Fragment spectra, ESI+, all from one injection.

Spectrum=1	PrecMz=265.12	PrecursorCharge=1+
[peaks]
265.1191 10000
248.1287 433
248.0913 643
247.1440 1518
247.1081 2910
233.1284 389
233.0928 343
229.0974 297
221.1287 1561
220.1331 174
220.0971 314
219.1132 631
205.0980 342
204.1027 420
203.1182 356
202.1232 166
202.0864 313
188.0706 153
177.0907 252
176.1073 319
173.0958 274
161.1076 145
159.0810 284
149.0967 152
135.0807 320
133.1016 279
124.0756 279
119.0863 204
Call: Fragments with one fitting formula: 149.0967 C10H13O+, 135.0807 C9H11O+, 133.1016 C10H13+, 124.0756 C7H10NO+, 119.0863 C9H11+. Observed at 137 s.

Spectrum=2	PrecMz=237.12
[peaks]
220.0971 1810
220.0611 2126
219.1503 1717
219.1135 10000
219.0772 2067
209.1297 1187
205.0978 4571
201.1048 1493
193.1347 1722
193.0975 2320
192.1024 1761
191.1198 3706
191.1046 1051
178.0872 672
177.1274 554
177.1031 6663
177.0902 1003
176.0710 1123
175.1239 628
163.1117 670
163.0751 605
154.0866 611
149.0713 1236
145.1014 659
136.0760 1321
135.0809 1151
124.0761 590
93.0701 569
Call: Fragments with one fitting formula: 163.1117 C11H15O+, 154.0866 C8H12NO2+, 124.0761 C7H10NO+, 93.0701 C7H9+. Observed at 137 s.

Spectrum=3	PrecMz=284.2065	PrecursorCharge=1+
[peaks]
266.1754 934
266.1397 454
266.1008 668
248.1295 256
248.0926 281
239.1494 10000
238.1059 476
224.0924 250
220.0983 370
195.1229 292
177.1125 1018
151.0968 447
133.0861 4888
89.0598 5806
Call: No confident match or formula. Observed at 139 s.

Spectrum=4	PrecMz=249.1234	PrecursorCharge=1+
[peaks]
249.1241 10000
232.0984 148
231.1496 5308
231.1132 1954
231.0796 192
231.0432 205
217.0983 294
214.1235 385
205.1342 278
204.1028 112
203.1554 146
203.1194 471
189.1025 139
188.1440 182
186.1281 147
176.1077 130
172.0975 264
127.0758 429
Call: Fragments with one fitting formula: 127.0758 C7H11O2+. Observed at 142 s.

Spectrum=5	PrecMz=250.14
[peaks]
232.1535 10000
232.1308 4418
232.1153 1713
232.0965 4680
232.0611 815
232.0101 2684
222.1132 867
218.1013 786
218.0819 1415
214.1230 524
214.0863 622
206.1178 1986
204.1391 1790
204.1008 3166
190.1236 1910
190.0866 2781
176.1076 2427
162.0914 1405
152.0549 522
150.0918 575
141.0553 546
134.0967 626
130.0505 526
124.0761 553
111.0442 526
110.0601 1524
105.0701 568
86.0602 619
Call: Fragments with one fitting formula: 130.0505 C5H8NO3+, 124.0761 C7H10NO+, 111.0442 C6H7O2+, 110.0601 C6H8NO+, 86.0602 C4H8NO+. Observed at 142 s.

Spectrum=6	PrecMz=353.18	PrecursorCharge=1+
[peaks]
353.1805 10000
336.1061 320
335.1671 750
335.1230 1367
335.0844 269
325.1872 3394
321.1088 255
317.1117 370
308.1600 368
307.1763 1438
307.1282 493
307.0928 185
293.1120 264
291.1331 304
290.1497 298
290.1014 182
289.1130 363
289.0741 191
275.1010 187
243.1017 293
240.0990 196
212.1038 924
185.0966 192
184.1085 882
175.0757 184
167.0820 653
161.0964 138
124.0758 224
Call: Fragments with one fitting formula: 167.0820 C8H11N2O2+, 124.0758 C7H10NO+. Observed at 144 s.

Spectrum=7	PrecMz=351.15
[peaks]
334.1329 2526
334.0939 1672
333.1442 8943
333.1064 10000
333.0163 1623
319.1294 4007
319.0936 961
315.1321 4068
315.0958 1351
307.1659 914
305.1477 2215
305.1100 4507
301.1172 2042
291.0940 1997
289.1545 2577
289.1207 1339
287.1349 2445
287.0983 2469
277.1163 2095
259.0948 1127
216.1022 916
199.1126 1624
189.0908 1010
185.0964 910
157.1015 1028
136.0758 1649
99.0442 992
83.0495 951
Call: Probably not a sample metabolite as such: calcium adduct ion, CaC12H29N3O4S+. Observed at 148 s.

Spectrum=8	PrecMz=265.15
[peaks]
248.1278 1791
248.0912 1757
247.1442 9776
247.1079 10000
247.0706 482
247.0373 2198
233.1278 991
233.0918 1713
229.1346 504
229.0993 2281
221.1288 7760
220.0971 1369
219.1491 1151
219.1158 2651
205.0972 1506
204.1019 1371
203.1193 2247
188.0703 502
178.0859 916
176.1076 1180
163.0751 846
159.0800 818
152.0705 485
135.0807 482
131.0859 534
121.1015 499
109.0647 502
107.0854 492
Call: Unassigned. Observed at 148 s.

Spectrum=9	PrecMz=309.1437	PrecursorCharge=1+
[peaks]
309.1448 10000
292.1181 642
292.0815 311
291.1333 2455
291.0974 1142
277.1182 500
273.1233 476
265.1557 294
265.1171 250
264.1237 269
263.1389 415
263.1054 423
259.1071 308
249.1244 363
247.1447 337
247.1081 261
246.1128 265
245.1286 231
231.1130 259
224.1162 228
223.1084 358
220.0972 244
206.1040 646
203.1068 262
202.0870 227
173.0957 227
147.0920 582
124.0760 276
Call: Fragments with one fitting formula: 147.0920 C9H11N2+, 124.0760 C7H10NO+. Observed at 149 s.

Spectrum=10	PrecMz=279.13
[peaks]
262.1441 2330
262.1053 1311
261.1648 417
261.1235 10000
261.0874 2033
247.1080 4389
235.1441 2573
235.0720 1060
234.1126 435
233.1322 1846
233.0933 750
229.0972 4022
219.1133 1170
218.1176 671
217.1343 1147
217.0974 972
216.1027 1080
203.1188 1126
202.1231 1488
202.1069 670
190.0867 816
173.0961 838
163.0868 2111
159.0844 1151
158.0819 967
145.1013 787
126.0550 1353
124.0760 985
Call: Fragments with one fitting formula: 126.0550 C6H8NO2+, 124.0760 C7H10NO+. Observed at 149 s.

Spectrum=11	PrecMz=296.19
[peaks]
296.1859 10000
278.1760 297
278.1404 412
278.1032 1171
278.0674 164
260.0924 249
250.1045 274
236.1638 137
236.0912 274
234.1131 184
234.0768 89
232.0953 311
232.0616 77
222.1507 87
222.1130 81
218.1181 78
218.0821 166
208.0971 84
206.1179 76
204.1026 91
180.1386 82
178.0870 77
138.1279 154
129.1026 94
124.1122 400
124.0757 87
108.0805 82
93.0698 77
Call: Fragments with one fitting formula: 138.1279 C9H16N+, 124.1122 C8H14N+, 108.0805 C7H10N+, 93.0698 C7H9+. Observed at 149 s.

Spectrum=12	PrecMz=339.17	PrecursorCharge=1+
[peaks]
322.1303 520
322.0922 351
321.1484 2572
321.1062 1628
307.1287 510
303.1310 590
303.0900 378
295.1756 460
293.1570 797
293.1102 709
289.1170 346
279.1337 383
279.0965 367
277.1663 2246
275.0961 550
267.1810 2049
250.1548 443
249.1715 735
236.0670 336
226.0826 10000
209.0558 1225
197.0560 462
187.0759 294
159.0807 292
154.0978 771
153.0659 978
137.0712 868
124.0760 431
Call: Fragments with one fitting formula: 154.0978 C7H12N3O+, 153.0659 C7H9N2O2+, 137.0712 C7H9N2O+. Observed at 150 s.

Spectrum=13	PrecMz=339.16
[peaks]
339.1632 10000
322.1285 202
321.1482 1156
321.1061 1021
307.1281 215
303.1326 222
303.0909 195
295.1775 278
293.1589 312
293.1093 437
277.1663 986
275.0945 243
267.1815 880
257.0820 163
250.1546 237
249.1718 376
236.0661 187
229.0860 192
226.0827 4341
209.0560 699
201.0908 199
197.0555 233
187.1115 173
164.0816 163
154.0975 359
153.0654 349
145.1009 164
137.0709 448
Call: Fragments with one fitting formula: 154.0975 C7H12N3O+, 137.0709 C7H9N2O+. Observed at 150 s.

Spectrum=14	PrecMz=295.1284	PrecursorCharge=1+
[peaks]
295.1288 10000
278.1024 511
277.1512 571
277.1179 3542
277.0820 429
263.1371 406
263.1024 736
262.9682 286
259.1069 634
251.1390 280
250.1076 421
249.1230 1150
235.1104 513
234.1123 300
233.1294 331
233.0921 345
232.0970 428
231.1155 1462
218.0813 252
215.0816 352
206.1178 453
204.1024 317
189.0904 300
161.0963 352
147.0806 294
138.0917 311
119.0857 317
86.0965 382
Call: Fragments with one fitting formula: 138.0917 C8H12NO+, 119.0857 C9H11+, 86.0965 C5H12N+. Observed at 150 s.

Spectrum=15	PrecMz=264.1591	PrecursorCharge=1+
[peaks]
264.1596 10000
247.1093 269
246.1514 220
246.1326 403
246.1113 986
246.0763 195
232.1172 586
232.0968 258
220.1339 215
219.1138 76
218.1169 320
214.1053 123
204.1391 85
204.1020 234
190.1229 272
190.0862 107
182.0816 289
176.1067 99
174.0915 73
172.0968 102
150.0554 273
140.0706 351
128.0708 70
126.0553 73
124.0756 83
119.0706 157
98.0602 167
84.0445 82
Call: Fragments with one fitting formula: 172.0968 C8H14NO3+, 140.0706 C7H10NO2+, 128.0708 C6H10NO2+, 126.0553 C6H8NO2+, 124.0756 C7H10NO+, 119.0706 C5H11O3+, 98.0602 C5H8NO+, 84.0445 C4H6NO+. Observed at 151 s.

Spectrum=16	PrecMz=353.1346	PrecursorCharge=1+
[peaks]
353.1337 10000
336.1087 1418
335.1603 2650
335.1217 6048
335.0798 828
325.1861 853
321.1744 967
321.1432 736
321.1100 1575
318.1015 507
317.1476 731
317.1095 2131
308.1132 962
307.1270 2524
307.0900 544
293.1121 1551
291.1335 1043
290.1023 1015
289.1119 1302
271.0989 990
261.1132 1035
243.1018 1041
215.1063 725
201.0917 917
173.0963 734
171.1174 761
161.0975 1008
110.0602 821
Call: Fragments with one fitting formula: 171.1174 C13H15+, 110.0602 C6H8NO+. Observed at 153 s.

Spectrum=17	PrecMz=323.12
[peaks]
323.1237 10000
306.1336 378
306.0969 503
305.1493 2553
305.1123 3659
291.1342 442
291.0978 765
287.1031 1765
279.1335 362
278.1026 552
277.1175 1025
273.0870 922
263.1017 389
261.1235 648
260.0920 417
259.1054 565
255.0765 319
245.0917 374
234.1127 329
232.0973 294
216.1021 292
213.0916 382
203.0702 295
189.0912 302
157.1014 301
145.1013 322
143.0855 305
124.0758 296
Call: Fragments with one fitting formula: 143.0855 C11H11+, 124.0758 C7H10NO+. Observed at 154 s.

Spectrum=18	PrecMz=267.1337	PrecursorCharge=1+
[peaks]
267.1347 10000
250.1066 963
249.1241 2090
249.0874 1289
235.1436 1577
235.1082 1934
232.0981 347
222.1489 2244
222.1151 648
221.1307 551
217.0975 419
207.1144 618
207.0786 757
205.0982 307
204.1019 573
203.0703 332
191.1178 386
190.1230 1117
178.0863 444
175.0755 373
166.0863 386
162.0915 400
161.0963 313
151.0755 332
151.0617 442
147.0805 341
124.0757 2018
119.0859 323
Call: Fragments with one fitting formula: 124.0757 C7H10NO+, 119.0859 C9H11+. Observed at 156 s.

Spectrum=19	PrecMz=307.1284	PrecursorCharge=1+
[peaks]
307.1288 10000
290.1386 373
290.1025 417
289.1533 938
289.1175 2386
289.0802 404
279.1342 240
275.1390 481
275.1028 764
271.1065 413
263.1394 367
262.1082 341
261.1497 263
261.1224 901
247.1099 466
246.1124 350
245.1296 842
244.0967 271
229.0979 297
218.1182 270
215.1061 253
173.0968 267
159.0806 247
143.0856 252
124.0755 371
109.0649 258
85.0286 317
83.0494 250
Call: Fragments with one fitting formula: 143.0856 C11H11+, 124.0755 C7H10NO+, 109.0649 C7H9O+, 85.0286 C4H5O2+, 83.0494 C5H7O+. Observed at 157 s.

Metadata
Source given for the study: environmental samples
Instrument: Q Exactive
Method: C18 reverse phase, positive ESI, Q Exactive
Material: seawater dissolved organic matter
Latitude and longitude as deposited: 34.85 N, 121.45 W
Extract: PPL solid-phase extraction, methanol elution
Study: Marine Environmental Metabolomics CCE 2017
